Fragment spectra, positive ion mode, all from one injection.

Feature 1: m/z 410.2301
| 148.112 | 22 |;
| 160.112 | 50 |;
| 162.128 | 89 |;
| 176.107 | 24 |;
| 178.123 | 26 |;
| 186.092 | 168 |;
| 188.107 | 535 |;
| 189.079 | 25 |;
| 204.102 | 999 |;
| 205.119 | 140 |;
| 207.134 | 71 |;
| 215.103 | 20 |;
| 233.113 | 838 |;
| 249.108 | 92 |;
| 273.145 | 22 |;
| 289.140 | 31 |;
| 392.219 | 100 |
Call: Precursor loses H2O to 392.219. Fragments with one fitting formula: 162.128 C11H16N+. Ranked ion formulas (unconfirmed): C20H32N3O6+, score 0.18. Retention 465 s.

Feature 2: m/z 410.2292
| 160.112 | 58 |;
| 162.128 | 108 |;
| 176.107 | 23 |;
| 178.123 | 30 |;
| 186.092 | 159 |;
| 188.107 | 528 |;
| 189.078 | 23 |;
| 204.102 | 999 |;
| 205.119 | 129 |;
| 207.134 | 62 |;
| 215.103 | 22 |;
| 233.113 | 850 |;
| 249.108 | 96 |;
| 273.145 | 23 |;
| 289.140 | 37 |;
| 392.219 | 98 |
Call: Fragments with one fitting formula: 162.128 C11H16N+, 160.112 C11H14N+. Ranked ion formulas (unconfirmed): C20H32N3O6+, score 0.45. Retention 465 s.

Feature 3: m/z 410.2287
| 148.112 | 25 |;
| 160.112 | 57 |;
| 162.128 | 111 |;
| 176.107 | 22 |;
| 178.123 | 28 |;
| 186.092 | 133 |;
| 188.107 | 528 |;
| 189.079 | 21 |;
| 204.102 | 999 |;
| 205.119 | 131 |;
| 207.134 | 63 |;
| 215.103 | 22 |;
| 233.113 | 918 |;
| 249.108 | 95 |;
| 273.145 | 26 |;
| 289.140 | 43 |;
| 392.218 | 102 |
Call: Precursor loses H2O to 392.218. Fragments with one fitting formula: 162.128 C11H16N+, 160.112 C11H14N+. Ranked ion formulas (unconfirmed): C20H32N3O6+, score 0.49. Retention 466 s.

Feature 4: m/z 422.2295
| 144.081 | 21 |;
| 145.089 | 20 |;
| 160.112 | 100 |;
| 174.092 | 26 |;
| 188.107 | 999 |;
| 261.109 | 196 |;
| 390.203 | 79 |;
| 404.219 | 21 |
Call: Ranked ion formulas (unconfirmed): C19H37NO7P+, score 0.76; C21H32N3O6+, score 0.15. Top candidate: [M+H]+ of C19H36NO7P. If C19H37NO7P+: peaks explained: 390.203 C18H33NO6P+, 261.109 C8H22O7P+, 188.107 C12H14NO+, 160.112 C11H14N+. Retention 467 s.

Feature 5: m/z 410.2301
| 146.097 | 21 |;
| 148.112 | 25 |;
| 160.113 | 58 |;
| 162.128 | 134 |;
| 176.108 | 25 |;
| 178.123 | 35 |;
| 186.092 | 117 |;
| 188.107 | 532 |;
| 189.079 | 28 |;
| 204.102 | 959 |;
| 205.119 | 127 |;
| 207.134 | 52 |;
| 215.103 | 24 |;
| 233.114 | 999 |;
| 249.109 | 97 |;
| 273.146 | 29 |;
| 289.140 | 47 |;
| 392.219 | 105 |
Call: Precursor loses H2O to 392.219. Fragments with one fitting formula: 162.128 C11H16N+, 160.113 C11H14N+. Ranked ion formulas (unconfirmed): C20H32N3O6+, score 0.13. Retention 472 s.

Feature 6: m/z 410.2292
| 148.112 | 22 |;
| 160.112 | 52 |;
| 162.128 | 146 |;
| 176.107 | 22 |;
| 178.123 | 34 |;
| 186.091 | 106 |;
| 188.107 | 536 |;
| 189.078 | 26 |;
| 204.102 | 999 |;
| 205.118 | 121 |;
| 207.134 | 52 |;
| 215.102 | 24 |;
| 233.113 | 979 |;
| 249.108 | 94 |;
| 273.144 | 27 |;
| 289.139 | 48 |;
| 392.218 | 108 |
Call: Precursor loses H2O to 392.218. Fragments with one fitting formula: 162.128 C11H16N+, 160.112 C11H14N+. Ranked ion formulas (unconfirmed): C20H32N3O6+, score 0.38. Retention 473 s.

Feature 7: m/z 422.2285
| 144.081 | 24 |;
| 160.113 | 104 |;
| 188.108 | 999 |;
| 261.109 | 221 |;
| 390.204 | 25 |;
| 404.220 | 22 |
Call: Ranked ion formulas (unconfirmed): C19H37NO7P+, score 0.57; C21H32N3O6+, score 0.37. Top candidate: [M+H]+ of C19H36NO7P. If C19H37NO7P+: fragments: 261.109 C8H22O7P+, 188.108 C12H14NO+, 160.113 C11H14N+. Retention 475 s.

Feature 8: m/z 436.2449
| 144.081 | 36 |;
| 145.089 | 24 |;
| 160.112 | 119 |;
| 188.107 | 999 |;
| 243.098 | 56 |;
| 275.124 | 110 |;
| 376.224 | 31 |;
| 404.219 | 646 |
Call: Precursor loses CH4O to 404.219. Fragments with one fitting formula: 160.112 C11H14N+. Ranked ion formulas (unconfirmed): C20H39NO7P+, score 0.36. Retention 477 s.

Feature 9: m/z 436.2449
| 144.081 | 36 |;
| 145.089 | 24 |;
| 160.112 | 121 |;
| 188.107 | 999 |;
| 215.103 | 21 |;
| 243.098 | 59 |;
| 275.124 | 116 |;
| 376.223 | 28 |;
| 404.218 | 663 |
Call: Precursor loses CH4O to 404.218. Fragments with one fitting formula: 160.112 C11H14N+. Ranked ion formulas (unconfirmed): C20H39NO7P+, score 0.36; C22H34N3O6+, score 0.12. Retention 478 s.

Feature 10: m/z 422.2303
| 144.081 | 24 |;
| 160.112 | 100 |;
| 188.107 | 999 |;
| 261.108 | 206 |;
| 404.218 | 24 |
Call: Ranked ion formulas (unconfirmed): C19H37NO7P+, score 0.80. Top candidate: [M+H]+ of C19H36NO7P. If C19H37NO7P+: fragments: 261.108 C8H22O7P+, 188.107 C12H14NO+, 160.112 C11H14N+. Retention 479 s.

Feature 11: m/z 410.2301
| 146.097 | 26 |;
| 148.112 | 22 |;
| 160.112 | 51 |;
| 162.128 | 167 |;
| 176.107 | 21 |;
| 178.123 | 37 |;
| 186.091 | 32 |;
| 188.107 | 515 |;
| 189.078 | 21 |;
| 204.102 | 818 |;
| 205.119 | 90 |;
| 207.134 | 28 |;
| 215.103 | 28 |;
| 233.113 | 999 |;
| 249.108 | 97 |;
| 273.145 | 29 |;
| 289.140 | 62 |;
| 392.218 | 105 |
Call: Precursor loses H2O to 392.218. Fragments with one fitting formula: 162.128 C11H16N+, 160.112 C11H14N+. Ranked ion formulas (unconfirmed): C20H32N3O6+, score 0.17. Retention 480 s.

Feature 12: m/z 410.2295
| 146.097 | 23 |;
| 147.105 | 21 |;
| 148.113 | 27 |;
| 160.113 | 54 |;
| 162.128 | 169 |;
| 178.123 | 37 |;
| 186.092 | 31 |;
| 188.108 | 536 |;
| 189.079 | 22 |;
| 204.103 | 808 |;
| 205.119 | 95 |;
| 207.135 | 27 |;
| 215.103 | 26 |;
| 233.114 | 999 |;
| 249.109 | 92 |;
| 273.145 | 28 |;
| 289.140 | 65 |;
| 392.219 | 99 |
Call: Fragments with one fitting formula: 162.128 C11H16N+, 160.113 C11H14N+. Ranked ion formulas (unconfirmed): C20H32N3O6+, score 0.21. Retention 480 s.

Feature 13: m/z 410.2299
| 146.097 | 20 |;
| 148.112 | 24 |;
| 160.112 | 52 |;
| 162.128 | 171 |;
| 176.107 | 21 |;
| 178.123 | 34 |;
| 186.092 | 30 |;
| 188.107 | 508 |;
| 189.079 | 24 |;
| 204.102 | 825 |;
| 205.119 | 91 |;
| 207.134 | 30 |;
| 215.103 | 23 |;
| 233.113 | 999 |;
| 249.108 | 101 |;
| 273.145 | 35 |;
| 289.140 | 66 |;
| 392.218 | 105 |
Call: Precursor loses H2O to 392.218. Fragments with one fitting formula: 162.128 C11H16N+, 160.112 C11H14N+. Ranked ion formulas (unconfirmed): C20H32N3O6+, score 0.24. Retention 481 s.

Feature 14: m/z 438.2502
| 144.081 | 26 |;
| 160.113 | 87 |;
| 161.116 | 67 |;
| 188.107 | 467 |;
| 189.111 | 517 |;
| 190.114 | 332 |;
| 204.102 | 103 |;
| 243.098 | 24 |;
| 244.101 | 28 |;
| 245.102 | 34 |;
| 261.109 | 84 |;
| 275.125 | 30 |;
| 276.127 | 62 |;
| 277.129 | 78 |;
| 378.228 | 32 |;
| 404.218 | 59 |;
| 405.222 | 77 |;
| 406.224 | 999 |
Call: Precursor loses CH4O to 406.224. Fragments with one fitting formula: 160.113 C11H14N+. Retention 482 s.

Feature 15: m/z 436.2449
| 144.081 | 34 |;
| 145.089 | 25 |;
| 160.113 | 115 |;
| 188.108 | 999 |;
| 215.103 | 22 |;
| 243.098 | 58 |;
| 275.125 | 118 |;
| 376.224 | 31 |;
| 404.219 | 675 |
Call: Precursor loses CH4O to 404.219. Fragments with one fitting formula: 160.113 C11H14N+. Ranked ion formulas (unconfirmed): C20H39NO7P+, score 0.45; C22H34N3O6+, score 0.09. Retention 484 s.

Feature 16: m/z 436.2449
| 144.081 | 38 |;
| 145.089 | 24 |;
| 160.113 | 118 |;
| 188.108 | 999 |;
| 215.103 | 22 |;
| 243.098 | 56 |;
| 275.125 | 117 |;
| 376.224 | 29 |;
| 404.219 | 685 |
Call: Precursor loses CH4O to 404.219. Fragments with one fitting formula: 160.113 C11H14N+. Ranked ion formulas (unconfirmed): C20H39NO7P+, score 0.46; C22H34N3O6+, score 0.09. Retention 484 s.

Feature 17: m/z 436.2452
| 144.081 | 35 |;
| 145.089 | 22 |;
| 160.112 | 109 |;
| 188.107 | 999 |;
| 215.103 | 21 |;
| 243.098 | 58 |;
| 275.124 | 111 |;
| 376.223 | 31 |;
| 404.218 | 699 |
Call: Precursor loses CH4O to 404.218. Fragments with one fitting formula: 160.112 C11H14N+. Ranked ion formulas (unconfirmed): C20H39NO7P+, score 0.37. Retention 485 s.

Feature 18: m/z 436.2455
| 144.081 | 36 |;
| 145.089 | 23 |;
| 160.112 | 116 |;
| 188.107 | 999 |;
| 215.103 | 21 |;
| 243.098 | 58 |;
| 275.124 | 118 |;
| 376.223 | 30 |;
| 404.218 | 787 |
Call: Precursor loses CH4O to 404.218. Fragments with one fitting formula: 160.112 C11H14N+. Ranked ion formulas (unconfirmed): C20H39NO7P+, score 0.47. Retention 491 s.

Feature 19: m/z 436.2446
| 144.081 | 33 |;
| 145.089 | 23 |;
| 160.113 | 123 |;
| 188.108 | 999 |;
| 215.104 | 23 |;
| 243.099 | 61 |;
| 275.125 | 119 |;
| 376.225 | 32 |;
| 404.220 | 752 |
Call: Precursor loses CH4O to 404.220. Fragments with one fitting formula: 160.113 C11H14N+. Ranked ion formulas (unconfirmed): C20H39NO7P+, score 0.37; C22H34N3O6+, score 0.13. Retention 491 s.

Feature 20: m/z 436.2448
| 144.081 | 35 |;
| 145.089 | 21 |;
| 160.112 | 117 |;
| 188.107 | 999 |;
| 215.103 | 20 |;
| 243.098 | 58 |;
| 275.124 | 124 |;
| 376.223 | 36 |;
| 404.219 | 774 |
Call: Precursor loses CH4O to 404.219. Fragments with one fitting formula: 160.112 C11H14N+. Ranked ion formulas (unconfirmed): C20H39NO7P+, score 0.45; C22H34N3O6+, score 0.13. Retention 492 s.

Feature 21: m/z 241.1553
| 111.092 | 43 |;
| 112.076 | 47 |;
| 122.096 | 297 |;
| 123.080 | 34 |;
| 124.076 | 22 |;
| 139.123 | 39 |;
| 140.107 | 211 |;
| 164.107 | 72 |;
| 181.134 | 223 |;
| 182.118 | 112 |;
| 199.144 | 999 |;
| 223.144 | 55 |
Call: Likely formula C12H20N2O3 ([M+H]+, ion C12H21N2O3+). Retention 509 s.
Peak assignments: 111.092: C6H11N2+ | 112.076: C6H10NO+ | 223.144: C12H19N2O2+

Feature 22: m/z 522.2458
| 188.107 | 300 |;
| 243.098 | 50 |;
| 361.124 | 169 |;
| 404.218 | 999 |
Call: Ranked ion formulas (unconfirmed): C23H41NO10P+, score 0.32; C28H37NNaO7+, score 0.11. Retention 523 s.

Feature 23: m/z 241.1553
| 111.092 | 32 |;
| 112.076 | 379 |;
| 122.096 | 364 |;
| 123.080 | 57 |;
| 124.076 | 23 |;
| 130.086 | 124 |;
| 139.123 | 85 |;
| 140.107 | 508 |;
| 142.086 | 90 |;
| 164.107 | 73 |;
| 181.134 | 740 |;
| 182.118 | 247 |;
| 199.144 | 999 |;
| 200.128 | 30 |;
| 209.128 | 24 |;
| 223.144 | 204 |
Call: Likely formula C12H20N2O3 ([M+H]+, ion C12H21N2O3+). Retention 533 s.
Peak assignments: 112.076: C6H10NO+ | 223.144: C12H19N2O2+

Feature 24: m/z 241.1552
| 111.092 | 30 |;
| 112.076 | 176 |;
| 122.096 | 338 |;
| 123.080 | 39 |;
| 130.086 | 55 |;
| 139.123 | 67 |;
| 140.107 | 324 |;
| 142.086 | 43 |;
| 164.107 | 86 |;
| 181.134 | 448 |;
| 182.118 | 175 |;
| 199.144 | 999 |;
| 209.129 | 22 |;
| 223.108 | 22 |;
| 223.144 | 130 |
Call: Likely formula C12H20N2O3 ([M+H]+, ion C12H21N2O3+). Retention 541 s.
Peak assignments: 112.076: C6H10NO+ | 223.144: C12H19N2O2+

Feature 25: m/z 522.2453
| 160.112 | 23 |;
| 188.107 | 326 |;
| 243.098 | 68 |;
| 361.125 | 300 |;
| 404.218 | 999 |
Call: Ranked ion formulas (unconfirmed): C23H41NO10P+, score 0.23; C28H37NNaO7+, score 0.11. Retention 545 s.

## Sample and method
Organism or sample type: Actinomycetes
Extract: dichloromethane/methanol
Study: T ISH SEVEN STRAIN MODELLING
Repository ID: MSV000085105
